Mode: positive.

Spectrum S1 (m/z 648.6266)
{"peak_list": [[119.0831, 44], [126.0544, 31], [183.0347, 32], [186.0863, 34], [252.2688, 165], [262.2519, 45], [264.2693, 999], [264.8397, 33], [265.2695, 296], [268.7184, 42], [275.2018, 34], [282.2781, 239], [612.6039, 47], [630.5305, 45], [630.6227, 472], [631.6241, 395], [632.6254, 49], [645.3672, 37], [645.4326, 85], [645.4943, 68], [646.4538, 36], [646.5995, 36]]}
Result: Ion formula C42H82NO3+; adduct and structure open. This scan alone may not settle the call. tR 695 s.

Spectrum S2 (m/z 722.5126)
{"peak_list": [[86.0930, 186], [95.0837, 139], [124.9972, 147], [131.0840, 159, "C10H11+"], [146.9832, 159, "C4H4O4P+"], [155.0161, 139], [184.0714, 999, "C5H15NO4P+"], [359.2549, 234, "C23H35O3+"], [361.2726, 199, "C23H37O3+"], [482.2698, 119], [542.4917, 586, "C36H64NO2+"], [543.4821, 129], [581.4936, 253], [666.4815, 636, "C38H69NO6P+"], [667.5018, 256, "C39H72O6P+"], [685.4359, 211], [719.5161, 191], [719.5652, 132], [719.6021, 147], [720.5469, 129], [720.5930, 194], [722.5211, 365]]}
Result: Ion formula probably C41H73NO7P+. Class: Glycerophospholipids. Confidence 0.74. tR 770 s.

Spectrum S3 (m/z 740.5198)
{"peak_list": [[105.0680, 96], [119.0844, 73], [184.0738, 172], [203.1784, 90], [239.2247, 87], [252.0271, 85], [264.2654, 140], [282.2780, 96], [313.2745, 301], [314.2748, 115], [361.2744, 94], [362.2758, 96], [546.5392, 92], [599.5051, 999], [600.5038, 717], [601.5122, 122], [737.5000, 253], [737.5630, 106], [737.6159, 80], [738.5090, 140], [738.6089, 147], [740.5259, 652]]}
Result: By mass alone: 119.0844 C9H11+. tR 791 s.

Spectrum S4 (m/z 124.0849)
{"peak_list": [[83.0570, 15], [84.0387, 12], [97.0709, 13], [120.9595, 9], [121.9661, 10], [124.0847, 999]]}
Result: Ion formula probably C4H11N3Na+. This scan alone may not settle the call. tR 808 s.

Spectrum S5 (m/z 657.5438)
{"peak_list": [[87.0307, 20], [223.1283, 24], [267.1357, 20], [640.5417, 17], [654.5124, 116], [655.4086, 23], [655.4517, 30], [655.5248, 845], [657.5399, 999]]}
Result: Ion formula probably C40H74NaO5+. This scan alone may not settle the call. tR 875 s.

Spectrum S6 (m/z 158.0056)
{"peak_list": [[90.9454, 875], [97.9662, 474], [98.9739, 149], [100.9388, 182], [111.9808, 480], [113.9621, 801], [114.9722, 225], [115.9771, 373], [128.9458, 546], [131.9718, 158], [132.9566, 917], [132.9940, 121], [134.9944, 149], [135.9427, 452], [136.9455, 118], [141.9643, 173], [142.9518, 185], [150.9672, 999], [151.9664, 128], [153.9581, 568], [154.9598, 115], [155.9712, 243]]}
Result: Likely inorganic or metal-containing ion. Confidence 0.65. tR 898 s.

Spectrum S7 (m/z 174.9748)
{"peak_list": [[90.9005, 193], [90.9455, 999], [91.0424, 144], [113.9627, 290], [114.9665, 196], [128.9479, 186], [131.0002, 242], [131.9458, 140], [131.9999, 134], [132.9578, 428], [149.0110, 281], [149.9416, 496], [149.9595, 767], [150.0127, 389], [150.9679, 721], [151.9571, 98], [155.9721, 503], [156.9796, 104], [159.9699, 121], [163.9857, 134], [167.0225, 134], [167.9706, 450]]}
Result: Likely inorganic or metal-containing ion. Confidence 0.65. tR 900 s.

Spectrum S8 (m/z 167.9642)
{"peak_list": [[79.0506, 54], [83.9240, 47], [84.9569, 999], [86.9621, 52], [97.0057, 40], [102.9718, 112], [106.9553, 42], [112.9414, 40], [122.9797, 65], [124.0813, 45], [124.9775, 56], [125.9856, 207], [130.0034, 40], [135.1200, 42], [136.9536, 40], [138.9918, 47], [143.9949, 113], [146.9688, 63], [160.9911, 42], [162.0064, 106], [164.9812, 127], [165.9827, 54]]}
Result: Likely inorganic or metal-containing ion. Confidence 0.65. tR 901 s.

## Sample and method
Organism: Mus musculus
Acquired on: maXis
Preparation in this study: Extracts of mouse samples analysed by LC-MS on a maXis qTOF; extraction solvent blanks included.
Sample metadata: genotype: Iga knockout; model: MUP-uPA
Study: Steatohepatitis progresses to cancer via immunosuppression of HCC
